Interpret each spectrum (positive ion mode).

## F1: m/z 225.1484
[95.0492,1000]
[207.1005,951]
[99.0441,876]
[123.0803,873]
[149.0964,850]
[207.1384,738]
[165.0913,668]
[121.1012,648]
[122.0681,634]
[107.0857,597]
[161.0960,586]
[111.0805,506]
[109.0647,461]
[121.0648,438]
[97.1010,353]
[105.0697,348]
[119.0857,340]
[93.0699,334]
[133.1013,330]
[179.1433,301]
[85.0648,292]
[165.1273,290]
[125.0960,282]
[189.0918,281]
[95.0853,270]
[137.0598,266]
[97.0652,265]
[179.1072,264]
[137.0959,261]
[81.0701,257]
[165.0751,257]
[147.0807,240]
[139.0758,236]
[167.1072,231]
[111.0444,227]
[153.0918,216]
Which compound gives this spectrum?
Likely formula C13H20O3 ([M+H]+, ion C13H21O3+). Retention time: 1.6 min.
Peak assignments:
- 207.1384 = C13H19O2+
- 179.1433 = C12H19O+
- 179.1072 = C11H15O2+
- 167.1072 = C10H15O2+
- 165.1273 = C11H17O+
- 165.0913 = C10H13O2+
- 161.0960 = C11H13O+
- 153.0918 = C9H13O2+
- 149.0964 = C10H13O+
- 147.0807 = C10H11O+
- 139.0758 = C8H11O2+
- 137.0959 = C9H13O+
- 137.0598 = C8H9O2+
- 133.1013 = C10H13+
- 125.0960 = C8H13O+
- 123.0803 = C8H11O+
- 121.1012 = C9H13+
- 121.0648 = C8H9O+
- 119.0857 = C9H11+
- 111.0805 = C7H11O+
- 111.0444 = C6H7O2+
- 109.0647 = C7H9O+
- 107.0857 = C8H11+
- 105.0697 = C8H9+
- 99.0441 = C5H7O2+
- 97.1010 = C7H13+
- 97.0652 = C6H9O+
- 95.0853 = C7H11+
- 95.0492 = C6H7O+
- 93.0699 = C7H9+
- 85.0648 = C5H9O+
- 81.0701 = C6H9+

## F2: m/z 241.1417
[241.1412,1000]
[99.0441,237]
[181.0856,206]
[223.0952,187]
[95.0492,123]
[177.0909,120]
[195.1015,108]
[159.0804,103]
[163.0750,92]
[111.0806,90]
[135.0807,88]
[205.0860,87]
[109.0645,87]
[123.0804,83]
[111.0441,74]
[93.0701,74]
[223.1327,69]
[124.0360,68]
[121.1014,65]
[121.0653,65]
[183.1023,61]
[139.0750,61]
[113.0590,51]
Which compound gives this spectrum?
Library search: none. Formula: undetermined. Fragments with one fitting formula: 135.0807 C9H11O+, 123.0804 C8H11O+, 121.1014 C9H13+, 111.0806 C7H11O+, 111.0441 C6H7O2+, 99.0441 C5H7O2+, 95.0492 C6H7O+, 93.0701 C7H9+. Retention time: 1.7 min.

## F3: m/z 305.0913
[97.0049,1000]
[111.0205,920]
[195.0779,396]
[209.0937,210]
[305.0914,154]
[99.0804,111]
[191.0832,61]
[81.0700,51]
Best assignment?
Tentative composition C9H23O7P2+. Retention time: 1.1 min.
Peak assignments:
- 305.0914 = precursor
- 209.0937 = C8H18O4P+
- 195.0779 = C7H16O4P+
- 191.0832 = C8H16O3P+
- 111.0205 = C2H8O3P+
- 99.0804 = C6H11O+
- 97.0049 = CH6O3P+
- 81.0700 = C6H9+

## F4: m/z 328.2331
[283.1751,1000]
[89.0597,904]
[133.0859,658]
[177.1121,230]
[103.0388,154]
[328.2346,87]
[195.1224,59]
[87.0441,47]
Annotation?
Tentatively CCOCCOCCOCCOCCOCCOCCO (C14H30O7, [M+NH4]+). Likely class: Organooxygen compounds. Retention time: 1.8 min.
Possible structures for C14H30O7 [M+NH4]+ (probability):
- CCOCCOCCOCCOCCOCCOCCO 63%
- not listed 37%
Peak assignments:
- 328.2346 = precursor
- 283.1751 = C12H27O7+
- 195.1224 = C8H19O5+
- 177.1121 = C8H17O4+
- 133.0859 = C6H13O3+
- 103.0388 = C4H7O3+
- 89.0597 = C4H9O2+
- 87.0441 = C4H7O2+

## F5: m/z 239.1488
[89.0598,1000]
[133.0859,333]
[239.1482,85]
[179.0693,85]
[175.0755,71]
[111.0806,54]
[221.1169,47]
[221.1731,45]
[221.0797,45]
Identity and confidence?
Tentatively pentaethylene glycol, OCCOCCOCCOCCOCCO (C10H22O6, [M+H]+). Retention time: 1.1 min.
Possible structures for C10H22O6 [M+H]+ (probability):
- pentaethylene glycol, OCCOCCOCCOCCOCCO 52%
- 4-[2-[2-(2-hydroxyethoxy)ethoxy]ethoxy]butane-1,3-diol, OCCOCCOCCOCC(O)CCO 3%
- not listed 45%
Peak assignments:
- 239.1482 = precursor
- 133.0859 = C6H13O3+
- 111.0806 = C7H11O+
- 89.0598 = C4H9O2+

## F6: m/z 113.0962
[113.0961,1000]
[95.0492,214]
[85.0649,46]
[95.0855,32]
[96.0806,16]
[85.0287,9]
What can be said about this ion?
Likely formula C7H12O ([M+H]+, ion C7H13O+). Retention time: 1.2 min.

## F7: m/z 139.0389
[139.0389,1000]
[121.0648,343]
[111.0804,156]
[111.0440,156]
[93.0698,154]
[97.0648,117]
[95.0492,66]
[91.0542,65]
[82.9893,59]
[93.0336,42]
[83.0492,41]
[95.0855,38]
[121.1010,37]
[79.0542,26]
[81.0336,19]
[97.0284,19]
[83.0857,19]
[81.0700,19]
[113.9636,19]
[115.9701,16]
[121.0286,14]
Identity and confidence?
The ion is C7H7O3+. Retention time: 1.6 min.

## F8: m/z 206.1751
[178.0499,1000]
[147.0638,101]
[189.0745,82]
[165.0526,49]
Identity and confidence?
Tentative composition C10H24NO3+. A better scan would help confirm this. Some main peaks are unassigned, so the spectrum may be mixed. Retention time: 0.9 min.

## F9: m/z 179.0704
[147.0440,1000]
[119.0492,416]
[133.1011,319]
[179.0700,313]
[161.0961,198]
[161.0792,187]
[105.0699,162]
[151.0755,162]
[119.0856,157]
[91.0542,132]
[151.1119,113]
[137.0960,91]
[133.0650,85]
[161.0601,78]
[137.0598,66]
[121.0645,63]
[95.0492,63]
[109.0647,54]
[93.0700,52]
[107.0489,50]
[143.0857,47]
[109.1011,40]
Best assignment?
Tentatively Methyl 4-hydroxycinnamate, COC(=O)C=Cc1ccc(O)cc1 or a related isomer (C10H10O3, [M+H]+). Retention time: 1.8 min.
Possible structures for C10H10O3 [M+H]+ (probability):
- Methyl 4-hydroxycinnamate, COC(=O)C=Cc1ccc(O)cc1 34%
- Coniferyl aldehyde, COc1cc(C=CC=O)ccc1O 7%
- not listed 59%
Peak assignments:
- 179.0700 = precursor
- 161.0601 = C10H9O2+
- 151.0755 = C9H11O2+
- 147.0440 = C9H7O2+
- 137.0598 = C8H9O2+
- 133.0650 = C9H9O+
- 121.0645 = C8H9O+
- 119.0492 = C8H7O+
- 109.0647 = C7H9O+
- 107.0489 = C7H7O+
- 105.0699 = C8H9+
- 95.0492 = C6H7O+
- 93.0700 = C7H9+
- 91.0542 = C7H7+

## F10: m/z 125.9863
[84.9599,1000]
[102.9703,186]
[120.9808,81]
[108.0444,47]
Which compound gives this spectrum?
Likely calcium adduct ion: CaC3H4NO2+. Retention time: 1.3 min.

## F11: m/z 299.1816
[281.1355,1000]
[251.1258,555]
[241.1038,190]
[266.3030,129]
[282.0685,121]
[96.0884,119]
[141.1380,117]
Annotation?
Tentative composition C11H27N2O7+. This ion alone may not settle the call. Retention time: 1.3 min.

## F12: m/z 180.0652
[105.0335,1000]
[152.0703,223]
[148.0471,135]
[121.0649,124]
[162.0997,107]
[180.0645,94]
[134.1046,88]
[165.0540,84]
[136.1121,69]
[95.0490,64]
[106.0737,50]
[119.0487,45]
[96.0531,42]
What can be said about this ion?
Tentatively Hippuric acid, O=C(O)CNC(=O)c1ccccc1 (C9H9NO3, [M+H]+). Likely class: Benzene and substituted derivatives. Retention time: 1.7 min.
Possible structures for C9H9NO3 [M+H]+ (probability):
- Hippuric acid, O=C(O)CNC(=O)c1ccccc1 67%
- not listed 33%
Peak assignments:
- 180.0645 = precursor
- 152.0703 = C8H10NO2+
- 121.0649 = C8H9O+
- 119.0487 = C8H7O+
- 105.0335 = C7H5O+
- 95.0490 = C6H7O+

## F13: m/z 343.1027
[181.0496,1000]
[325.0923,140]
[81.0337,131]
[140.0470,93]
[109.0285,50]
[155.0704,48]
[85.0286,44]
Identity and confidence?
Tentatively COc1cc(C(=O)OCC2OC(O)C(O)C(O)C2O)cc(OC)c1O or a related isomer (C15H20O10, [M+H-H2O]+). Retention time: 1.6 min.
Possible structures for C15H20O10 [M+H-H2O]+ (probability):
- COc1cc(C(=O)OCC2OC(O)C(O)C(O)C2O)cc(OC)c1O 59%
- Benzoic acid + 1O, 2MeO, O-Hex, COc1cc(C(=O)OC2OC(CO)C(O)C(O)C2O)cc(OC)c1O 5%
- not listed 36%
Peak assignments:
- 325.0923 = C15H17O8+
- 181.0496 = C9H9O4+
- 155.0704 = C8H11O3+
- 109.0285 = C6H5O2+
- 85.0286 = C4H5O2+
- 81.0337 = C5H5O+

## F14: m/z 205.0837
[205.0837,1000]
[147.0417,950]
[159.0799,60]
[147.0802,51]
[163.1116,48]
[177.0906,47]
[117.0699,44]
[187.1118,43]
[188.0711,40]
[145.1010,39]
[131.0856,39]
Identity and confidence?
Tentative composition C10H14NaO3+. Retention time: 1.2 min.
Possible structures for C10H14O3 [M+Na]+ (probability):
- 2,2,6-trimethyl-7,7a-dihydro-3aH-1,3-benzodioxol-4-one, CC1=CC(=O)C2OC(C)(C)OC2C1 9%
- 2,2-dimethyl-4,4a,8,8a-tetrahydro-1,3-benzodioxin-5-one, CC1(C)OCC2C(=O)C=CCC2O1 7%
- 5-[(4S)-2,2-dimethyl-1,3-dioxolan-4-yl]penta-2,4-dienal, CC1(C)OCC(C=CC=CC=O)O1 6%
- 2,2,3a-trimethyl-4,7a-dihydro-1,3-benzodioxol-5-one, CC1(C)OC2C=CC(=O)CC2(C)O1 4%
- 2,2,7a-trimethyl-3a,4-dihydro-1,3-benzodioxol-5-one, CC1(C)OC2CC(=O)C=CC2(C)O1 3%
- not listed 71%
Peak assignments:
- 205.0837 = precursor
- 147.0802 = C10H11O+
- 147.0417 = C7H8NaO2+
- 131.0856 = C10H11+
- 117.0699 = C9H9+

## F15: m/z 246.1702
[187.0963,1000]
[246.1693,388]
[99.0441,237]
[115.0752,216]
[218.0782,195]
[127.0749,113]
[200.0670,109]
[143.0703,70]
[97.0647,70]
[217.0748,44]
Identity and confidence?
Likely formula C12H24NO4 ([M]+, ion C12H24NO4+). Retention time: 1.0 min.
Peak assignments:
- 246.1693 = precursor
- 187.0963 = C9H15O4+
- 143.0703 = C7H11O3+
- 127.0749 = C7H11O2+
- 115.0752 = C6H11O2+
- 99.0441 = C5H7O2+
- 97.0647 = C6H9O+

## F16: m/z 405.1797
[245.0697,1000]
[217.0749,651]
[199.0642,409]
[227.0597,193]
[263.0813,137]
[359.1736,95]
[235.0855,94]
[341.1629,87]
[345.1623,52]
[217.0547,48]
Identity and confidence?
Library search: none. Tentative formulas, best first: C15H35O8P2+ (score 0.33, explains 87%); C16H29N4O6S+ (score 0.10, explains 87%). Retention time: 0.9 min.

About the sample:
Species named by the depositors: Homo sapiens
Acquired on: Q Exactive
Study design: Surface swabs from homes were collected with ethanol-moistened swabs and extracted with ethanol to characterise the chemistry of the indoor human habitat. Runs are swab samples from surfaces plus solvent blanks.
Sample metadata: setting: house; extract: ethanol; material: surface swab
Dataset: Homechem LCMS data
Tags: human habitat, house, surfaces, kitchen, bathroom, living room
